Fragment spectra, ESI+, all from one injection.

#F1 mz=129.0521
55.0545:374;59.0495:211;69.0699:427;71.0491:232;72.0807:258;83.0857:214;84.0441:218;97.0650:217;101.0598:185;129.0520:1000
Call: Low-mass fragments fit 84.0441 C4H6NO+, 59.0495 C3H7O+. Often a marker: 84.0441 (glutamate or glutamine fragment); isomers are possible. Observed at 1.0 min.

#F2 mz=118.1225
56.9424:50;58.0288:73;58.0652:73 C3H8N+ (loss of C3H8O);60.0809:56 C3H10N+ (loss of C3H6O);72.0807:203 C4H10N+ (loss of C2H6O);74.0963:76 C4H12N+ (loss of C2H4O);86.0349:58;90.9474:55;100.1119:417 C6H14N+ (loss of H2O);118.1225:1000 C6H16NO+ (precursor)
Call: Tentatively N,N-Diethylethanolamine, CCN(CC)CCO (C6H15NO, [M+H]+). Class: Organonitrogen compounds. Observed at 1.1 min.
Chance of each structure for C6H15NO [M+H]+: N,N-Diethylethanolamine, CCN(CC)CCO 65% | not listed 35%

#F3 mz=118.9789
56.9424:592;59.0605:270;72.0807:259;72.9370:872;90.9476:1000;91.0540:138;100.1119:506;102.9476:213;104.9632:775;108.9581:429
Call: Reads as inorganic or metal-containing ion. Observed at 1.0 min.

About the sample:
Mass spectrometer: Q Exactive
This injection: run type: blank
Dataset: BAAT knockout mouse metabolome
Accession: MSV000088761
